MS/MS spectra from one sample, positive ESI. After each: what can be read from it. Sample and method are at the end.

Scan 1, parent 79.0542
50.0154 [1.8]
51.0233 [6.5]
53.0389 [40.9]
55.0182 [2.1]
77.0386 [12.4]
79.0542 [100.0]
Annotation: The ion is C6H7+. Eluted at 0.2 min.
Peak formulas, by exact mass: 51.0233: C4H3+ (C2H4 lost); 53.0389: C4H5+ (C2H2 lost); 79.0542: C6H7+ precursor

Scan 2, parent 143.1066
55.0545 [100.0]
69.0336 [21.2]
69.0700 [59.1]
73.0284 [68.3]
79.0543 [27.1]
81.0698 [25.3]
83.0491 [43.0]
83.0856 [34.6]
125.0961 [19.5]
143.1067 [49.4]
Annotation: Ion C8H15O2+, likely [M+H]+ of C8H14O2; structure open. Likely class: Lactones. Eluted at 0.2 min.
Ranked candidates for C8H14O2 [M+H]+: gamma-Octanolactone, CCCCC1CCC(=O)O1, p=21%; CCCC1CCCC(=O)O1, p=15%; 5-butan-2-yloxolan-2-one, CCC(C)C1CCC(=O)O1, p=3%; other, p=61%
Peak formulas, by exact mass: 55.0545: C4H7+ (C4H8O2 lost); 69.0336: C4H5O+ (C4H10O lost); 69.0700: C5H9+ (C3H6O2 lost); 73.0284: C3H5O2+ (C5H10 lost); 79.0543: C6H7+ (C2H8O2 lost); 81.0698: C6H9+ (C2H6O2 lost); 83.0491: C5H7O+ (C3H8O lost); 83.0856: C6H11+ (C2H4O2 lost); 125.0961: C8H13O+ (H2O lost); 143.1067: C8H15O2+ precursor

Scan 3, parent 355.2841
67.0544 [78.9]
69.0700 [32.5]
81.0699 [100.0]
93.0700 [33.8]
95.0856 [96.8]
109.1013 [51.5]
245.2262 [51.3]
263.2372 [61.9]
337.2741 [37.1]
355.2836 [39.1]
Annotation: Ion C21H39O4+, likely [M+H]+ of C21H38O4; structure open. Eluted at 0.4 min.
Peak formulas, by exact mass: 67.0544: C5H7+; 69.0700: C5H9+; 81.0699: C6H9+; 93.0700: C7H9+; 95.0856: C7H11+; 109.1013: C8H13+; 245.2262: C18H29+ (C3H10O4 lost); 263.2372: C18H31O+ (C3H8O3 lost); 337.2741: C21H37O3+ (H2O lost); 355.2836: C21H39O4+ precursor

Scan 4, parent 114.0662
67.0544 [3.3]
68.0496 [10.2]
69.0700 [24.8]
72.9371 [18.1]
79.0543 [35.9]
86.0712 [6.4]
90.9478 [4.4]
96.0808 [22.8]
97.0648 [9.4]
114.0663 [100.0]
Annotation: The ion is C4H8N3O+. Eluted at 0.5 min.

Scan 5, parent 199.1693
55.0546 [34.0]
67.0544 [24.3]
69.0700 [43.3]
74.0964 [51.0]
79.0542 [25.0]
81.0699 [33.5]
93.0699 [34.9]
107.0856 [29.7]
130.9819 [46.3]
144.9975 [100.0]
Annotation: The ion is C12H23O2+. Eluted at 0.5 min.
Peak formulas, by exact mass: 55.0546: C4H7+ (C8H16O2 lost); 67.0544: C5H7+ (C7H16O2 lost); 69.0700: C5H9+ (C7H14O2 lost); 79.0542: C6H7+ (C6H16O2 lost); 81.0699: C6H9+ (C6H14O2 lost); 93.0699: C7H9+ (C5H14O2 lost); 107.0856: C8H11+ (C4H12O2 lost)

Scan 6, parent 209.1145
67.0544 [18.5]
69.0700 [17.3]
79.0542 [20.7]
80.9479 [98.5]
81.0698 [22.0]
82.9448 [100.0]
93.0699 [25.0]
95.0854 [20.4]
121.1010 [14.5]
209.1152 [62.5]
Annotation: Ion C10H18NaO3+, likely [M+Na]+ of C10H18O3; structure open. This ion alone may not settle the call. Eluted at 0.3 min.
Peak formulas, by exact mass: 67.0544: C5H7+ (C5H11NaO3 lost); 69.0700: C5H9+ (C5H9NaO3 lost); 79.0542: C6H7+ (C4H11NaO3 lost); 81.0698: C6H9+ (C4H9NaO3 lost); 93.0699: C7H9+ (C3H9NaO3 lost); 95.0854: C7H11+ (C3H7NaO3 lost); 121.1010: C9H13+ (CH5NaO3 lost); 209.1152: C10H18NaO3+ precursor

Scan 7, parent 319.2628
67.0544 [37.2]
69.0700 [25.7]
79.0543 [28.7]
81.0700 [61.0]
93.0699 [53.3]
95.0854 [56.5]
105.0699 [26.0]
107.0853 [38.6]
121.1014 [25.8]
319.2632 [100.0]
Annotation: A weak lead: FA 20:3;O methyl ester, C21H36O3, [M+H-H2O]+. Eluted at 0.2 min.
Peak formulas, by exact mass: 67.0544: C5H7+; 69.0700: C5H9+; 79.0543: C6H7+; 81.0700: C6H9+; 93.0699: C7H9+; 95.0854: C7H11+; 105.0699: C8H9+; 107.0853: C8H11+; 121.1014: C9H13+ (C12H22O2 lost); 319.2632: C21H35O2+ precursor

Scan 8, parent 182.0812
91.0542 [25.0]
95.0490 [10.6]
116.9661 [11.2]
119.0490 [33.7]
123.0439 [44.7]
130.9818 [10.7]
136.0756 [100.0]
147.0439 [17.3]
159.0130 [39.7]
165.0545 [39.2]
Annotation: Likely Tyrosine, NC(Cc1ccc(O)cc1)C(=O)O (C9H11NO3, [M+H]+). Eluted at 0.3 min.
Ranked candidates for C9H11NO3 [M+H]+: Tyrosine, NC(Cc1ccc(O)cc1)C(=O)O, p=87%; other, p=13%
Peak formulas, by exact mass: 91.0542: C7H7+ benzyl/tropylium; 95.0490: C6H7O+ (C3H5NO2 lost); 119.0490: C8H7O+ (CH5NO2 lost); 123.0439: C7H7O2+ (C2H5NO lost); 136.0756: C8H10NO+ tyrosine immonium; 147.0439: C9H7O2+ (H2O + NH3 lost); 165.0545: C9H9O3+ (NH3 lost)

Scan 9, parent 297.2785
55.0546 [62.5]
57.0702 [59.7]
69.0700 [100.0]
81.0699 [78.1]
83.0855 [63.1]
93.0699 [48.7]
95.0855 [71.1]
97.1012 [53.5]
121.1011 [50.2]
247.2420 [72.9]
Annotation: A weak lead: FA 18:1 methyl ester, C19H36O2, [M+H]+. Eluted at 0.0 min.
Peak formulas, by exact mass: 55.0546: C4H7+; 57.0702: C4H9+; 69.0700: C5H9+; 81.0699: C6H9+; 83.0855: C6H11+; 93.0699: C7H9+; 95.0855: C7H11+; 97.1012: C7H13+; 121.1011: C9H13+ (C10H24O2 lost); 247.2420: C18H31+ (CH6O2 lost)

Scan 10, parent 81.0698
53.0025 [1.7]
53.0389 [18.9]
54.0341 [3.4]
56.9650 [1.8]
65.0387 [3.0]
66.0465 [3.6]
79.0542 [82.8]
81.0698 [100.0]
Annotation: The ion is C6H9+. Eluted at 0.2 min.

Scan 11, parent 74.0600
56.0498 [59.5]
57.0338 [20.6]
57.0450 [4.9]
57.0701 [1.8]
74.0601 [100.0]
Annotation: Ion C3H8NO+, likely [M+H]+ of C3H7NO; structure open. Eluted at 0.3 min.
Ranked candidates for C3H7NO [M+H]+: Aminoacetone, CC(=O)CN, p=32%; other, p=68%
Peak formulas, by exact mass: 56.0498: C3H6N+ (H2O lost); 57.0338: C3H5O+ (NH3 lost); 74.0601: C3H8NO+ precursor

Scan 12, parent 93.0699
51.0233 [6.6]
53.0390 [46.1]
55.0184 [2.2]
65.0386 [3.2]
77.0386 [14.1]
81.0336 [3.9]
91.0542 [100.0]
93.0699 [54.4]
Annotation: The ion is C7H9+. Eluted at 0.2 min.

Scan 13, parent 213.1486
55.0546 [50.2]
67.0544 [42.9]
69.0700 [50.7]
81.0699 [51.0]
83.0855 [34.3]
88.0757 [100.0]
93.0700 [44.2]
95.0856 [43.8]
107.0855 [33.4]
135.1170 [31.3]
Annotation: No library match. No formula scored well. Fragments with one fitting formula: 135.1170 C10H15+, 107.0855 C8H11+, 95.0856 C7H11+, 93.0700 C7H9+, 83.0855 C6H11+, 81.0699 C6H9+, 69.0700 C5H9+, 67.0544 C5H7+, 55.0546 C4H7+. Eluted at 0.4 min.

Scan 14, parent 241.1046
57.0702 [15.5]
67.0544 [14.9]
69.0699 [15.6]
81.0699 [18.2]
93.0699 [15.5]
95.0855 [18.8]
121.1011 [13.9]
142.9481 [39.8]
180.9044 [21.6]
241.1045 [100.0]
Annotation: The ion is C10H18NaO5+. This ion alone may not settle the call. Eluted at 0.3 min.
Peak formulas, by exact mass: 57.0702: C4H9+ (C6H9NaO5 lost); 67.0544: C5H7+ (C5H11NaO5 lost); 69.0699: C5H9+ (C5H9NaO5 lost); 81.0699: C6H9+ (C4H9NaO5 lost); 93.0699: C7H9+ (C3H9NaO5 lost); 95.0855: C7H11+ (C3H7NaO5 lost); 121.1011: C9H13+ (CH5NaO5 lost); 241.1045: C10H18NaO5+ precursor

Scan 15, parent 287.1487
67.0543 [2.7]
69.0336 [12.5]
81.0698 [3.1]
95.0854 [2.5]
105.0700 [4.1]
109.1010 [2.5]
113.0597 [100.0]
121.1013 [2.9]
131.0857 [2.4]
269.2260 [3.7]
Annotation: [M+H]+ of C14H22O6; best candidate, uncertain: C=C(C)C(=O)OCCOCCOCCOC(=O)C(=C)C. Eluted at 0.1 min.
Ranked candidates for C14H22O6 [M+H]+: C=C(C)C(=O)OCCOCCOCCOC(=O)C(=C)C, p=68%; other, p=32%
Peak formulas, by exact mass: 69.0336: C4H5O+; 105.0700: C8H9+ (C6H14O6 lost); 113.0597: C6H9O2+ (C8H14O4 lost)

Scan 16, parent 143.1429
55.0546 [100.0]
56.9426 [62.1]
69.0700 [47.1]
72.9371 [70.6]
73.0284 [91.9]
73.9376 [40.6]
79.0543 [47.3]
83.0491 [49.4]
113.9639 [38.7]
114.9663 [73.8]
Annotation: Ion C9H19O+, likely [M+H]+ of C9H18O; structure open. Some main peaks are unassigned, so the spectrum may be mixed. Eluted at 0.2 min.

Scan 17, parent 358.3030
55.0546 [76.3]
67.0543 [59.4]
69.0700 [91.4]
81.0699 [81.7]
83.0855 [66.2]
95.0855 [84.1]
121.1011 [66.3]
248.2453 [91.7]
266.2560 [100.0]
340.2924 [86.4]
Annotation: Tentative composition C21H41O4+. The selected precursor is its M+1 isotope peak. Eluted at 0.1 min.

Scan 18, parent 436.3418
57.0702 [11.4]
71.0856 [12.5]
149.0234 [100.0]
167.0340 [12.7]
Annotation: Ion C26H46NO4+, likely [M+NH4]+ of C26H42O4; structure open. Likely class: Benzene and substituted derivatives. Eluted at 0.4 min.
Ranked candidates for C26H42O4 [M+NH4]+: Dinonyl phthalate, CCCCCCCCCOC(=O)c1ccccc1C(=O)OCCCCCCCCC, p=11%; Octyl decyl phthalate, CCCCCCCCCCOC(=O)c1ccccc1C(=O)OCCCCCCCC, p=5%; 1-O-heptyl 2-O-undecyl benzene-1,2-dicarboxylate, CCCCCCCCCCCOC(=O)c1ccccc1C(=O)OCCCCCCC, p=4%; bis(2-ethylheptyl) benzene-1,2-dicarboxylate, CCCCCC(CC)COC(=O)c1ccccc1C(=O)OCC(CC)CCCCC, p=3%; other, p=77%
Peak formulas, by exact mass: 57.0702: C4H9+; 71.0856: C5H11+; 149.0234: C8H5O3+; 167.0340: C8H7O4+

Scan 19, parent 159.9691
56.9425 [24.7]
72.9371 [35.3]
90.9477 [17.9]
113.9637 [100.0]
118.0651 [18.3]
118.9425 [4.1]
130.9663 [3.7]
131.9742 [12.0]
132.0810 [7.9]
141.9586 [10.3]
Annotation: Reads as inorganic or metal-containing ion. Eluted at 0.5 min.

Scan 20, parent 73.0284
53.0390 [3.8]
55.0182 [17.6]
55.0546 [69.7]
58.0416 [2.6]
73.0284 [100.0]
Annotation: Ion C3H5O2+, likely [M+H]+ of C3H4O2; structure open. Eluted at 0.1 min.

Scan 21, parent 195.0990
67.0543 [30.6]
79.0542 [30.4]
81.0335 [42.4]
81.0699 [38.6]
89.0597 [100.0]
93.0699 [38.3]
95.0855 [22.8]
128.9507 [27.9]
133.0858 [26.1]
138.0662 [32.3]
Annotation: Tentative composition C9H16NaO3+. This ion alone may not settle the call. Eluted at 0.4 min.
Peak formulas, by exact mass: 67.0543: C5H7+ (C4H9NaO3 lost); 79.0542: C6H7+ (C3H9NaO3 lost); 81.0335: C5H5O+ (C4H11NaO2 lost); 81.0699: C6H9+ (C3H7NaO3 lost); 89.0597: C4H9O2+ (C5H7NaO lost); 93.0699: C7H9+ (C2H7NaO3 lost); 95.0855: C7H11+ (C2H5NaO3 lost); 133.0858: C6H13O3+ (C3H3Na lost)

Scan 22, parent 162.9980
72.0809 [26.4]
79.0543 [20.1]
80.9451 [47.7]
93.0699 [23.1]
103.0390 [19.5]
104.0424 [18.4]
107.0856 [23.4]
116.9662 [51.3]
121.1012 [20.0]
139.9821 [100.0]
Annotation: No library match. No formula scored well. Eluted at 0.2 min.

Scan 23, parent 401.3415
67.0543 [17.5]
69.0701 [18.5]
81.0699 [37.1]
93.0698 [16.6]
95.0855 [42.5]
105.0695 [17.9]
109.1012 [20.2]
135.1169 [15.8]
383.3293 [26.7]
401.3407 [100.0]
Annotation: Tentatively 7-Oxocholesterol, CC(C)CCCC(C)C1CCC2C3C(=O)C=C4CC(O)CCC4(C)C3CCC12C or a related isomer (C27H44O2, [M+H]+). Eluted at 0.1 min.
Peak formulas, by exact mass: 67.0543: C5H7+; 69.0701: C5H9+; 81.0699: C6H9+; 93.0698: C7H9+; 95.0855: C7H11+; 105.0695: C8H9+; 109.1012: C8H13+; 135.1169: C10H15+; 401.3407: C27H45O2+ precursor

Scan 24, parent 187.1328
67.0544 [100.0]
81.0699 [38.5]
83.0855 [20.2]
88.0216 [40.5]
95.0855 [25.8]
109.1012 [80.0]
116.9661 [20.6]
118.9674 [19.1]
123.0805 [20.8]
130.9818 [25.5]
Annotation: Ion C10H19O3+, likely [M+H]+ of C10H18O3; structure open. Eluted at 0.5 min.
Ranked candidates for C10H18O3 [M+H]+: 10-oxocapric acid, O=CCCCCCCCCC(=O)O, p=6%; 9-oxo capric acid, CC(=O)CCCCCCCC(=O)O, p=5%; Methyl 9-oxononanoate, COC(=O)CCCCCCCC=O, p=4%; other, p=85%
Peak formulas, by exact mass: 67.0544: C5H7+ (C5H12O3 lost); 81.0699: C6H9+ (C4H10O3 lost); 83.0855: C6H11+ (C4H8O3 lost); 95.0855: C7H11+ (C3H8O3 lost); 109.1012: C8H13+ (C2H6O3 lost); 123.0805: C8H11O+ (C2H8O2 lost)

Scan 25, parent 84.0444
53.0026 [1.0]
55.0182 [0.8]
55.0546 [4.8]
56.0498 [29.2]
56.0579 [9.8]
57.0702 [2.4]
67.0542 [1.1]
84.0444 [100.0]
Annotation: Ion C4H6NO+, likely [M+H]+ of C4H5NO; structure open. Eluted at 0.1 min.
Peak formulas, by exact mass: 56.0498: C3H6N+ (CO lost); 84.0444: C4H6NO+ precursor

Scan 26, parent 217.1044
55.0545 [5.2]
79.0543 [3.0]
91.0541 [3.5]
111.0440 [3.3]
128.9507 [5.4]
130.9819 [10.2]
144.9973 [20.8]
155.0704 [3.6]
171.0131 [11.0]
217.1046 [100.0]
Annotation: Tentative composition C8H18NaO5+. This scan alone may not settle the call. Eluted at 0.5 min.

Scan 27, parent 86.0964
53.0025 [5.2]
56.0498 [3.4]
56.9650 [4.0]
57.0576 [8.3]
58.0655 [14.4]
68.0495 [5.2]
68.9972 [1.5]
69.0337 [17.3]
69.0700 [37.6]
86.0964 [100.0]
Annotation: Ion C5H12N+, likely [M+H]+ of C5H11N; structure open. Eluted at 0.5 min.
Ranked candidates for C5H11N [M+H]+: pentan-2-imine, CCCC(C)=N, p=11%; Piperidine, C1CCNCC1, p=10%; other, p=79%
Peak formulas, by exact mass: 56.0498: C3H6N+ (C2H6 lost); 58.0655: C3H8N+ (C2H4 lost); 69.0700: C5H9+ (NH3 lost); 86.0964: C5H12N+ precursor

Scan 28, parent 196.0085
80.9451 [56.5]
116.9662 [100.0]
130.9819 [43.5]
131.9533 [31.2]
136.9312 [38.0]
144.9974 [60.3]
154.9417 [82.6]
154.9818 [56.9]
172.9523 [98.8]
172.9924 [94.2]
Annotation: Reads as inorganic or metal-containing ion. Eluted at 0.5 min.

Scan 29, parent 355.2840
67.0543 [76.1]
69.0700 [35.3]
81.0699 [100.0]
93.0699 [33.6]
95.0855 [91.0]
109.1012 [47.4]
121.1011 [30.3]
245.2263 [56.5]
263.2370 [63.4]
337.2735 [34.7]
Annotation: Ion C21H39O4+, likely [M+H]+ of C21H38O4; structure open. Eluted at 0.0 min.
Peak formulas, by exact mass: 67.0543: C5H7+; 69.0700: C5H9+; 81.0699: C6H9+; 93.0699: C7H9+; 95.0855: C7H11+; 109.1012: C8H13+; 121.1011: C9H13+; 245.2263: C18H29+ (C3H10O4 lost); 263.2370: C18H31O+ (C3H8O3 lost); 337.2735: C21H37O3+ (H2O lost)

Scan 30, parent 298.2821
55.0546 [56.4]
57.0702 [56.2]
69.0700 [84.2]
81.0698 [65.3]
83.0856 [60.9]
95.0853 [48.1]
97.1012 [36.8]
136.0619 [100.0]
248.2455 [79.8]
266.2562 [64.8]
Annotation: The ion is C19H37O2+. The selected precursor is its M+1 isotope peak. Eluted at 0.5 min.

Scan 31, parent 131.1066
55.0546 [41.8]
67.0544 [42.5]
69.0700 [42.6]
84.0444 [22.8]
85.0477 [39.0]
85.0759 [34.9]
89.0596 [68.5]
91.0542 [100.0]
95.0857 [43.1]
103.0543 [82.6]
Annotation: Ion C7H15O2+, likely [M+H]+ of C7H14O2; structure open. Eluted at 0.1 min.

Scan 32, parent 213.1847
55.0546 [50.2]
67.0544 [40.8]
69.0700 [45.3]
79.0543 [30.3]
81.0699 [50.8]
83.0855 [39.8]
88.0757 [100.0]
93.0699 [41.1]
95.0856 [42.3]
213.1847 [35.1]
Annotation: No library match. No formula scored well. Fragments with one fitting formula: 95.0856 C7H11+, 83.0855 C6H11+, 81.0699 C6H9+, 69.0700 C5H9+, 67.0544 C5H7+, 55.0546 C4H7+. Eluted at 0.3 min.

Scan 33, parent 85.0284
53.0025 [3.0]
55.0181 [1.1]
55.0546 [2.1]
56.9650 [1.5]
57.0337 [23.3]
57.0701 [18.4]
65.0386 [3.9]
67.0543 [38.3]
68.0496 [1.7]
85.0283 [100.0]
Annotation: The ion is C4H5O2+. Possibly formed in the source. Eluted at 0.2 min.

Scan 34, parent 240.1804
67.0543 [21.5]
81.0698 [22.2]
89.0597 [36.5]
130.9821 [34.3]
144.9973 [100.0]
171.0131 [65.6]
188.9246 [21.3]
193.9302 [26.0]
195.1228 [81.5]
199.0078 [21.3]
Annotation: Tentative composition C10H26NO5+. The call may need more than this one scan. Some main peaks are unassigned, so the spectrum may be mixed. Eluted at 0.5 min.

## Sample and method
Organism or sample type: Mus musculus
Mass spectrometer: Q Exactive
Preparation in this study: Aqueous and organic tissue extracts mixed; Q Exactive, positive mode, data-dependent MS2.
Sample: method: Q Exactive, positive mode, ddMS2; extract: aqueous and organic extracts mixed; material: oesophagus tissue
Title: Mice GIMap Oesophagus Positive
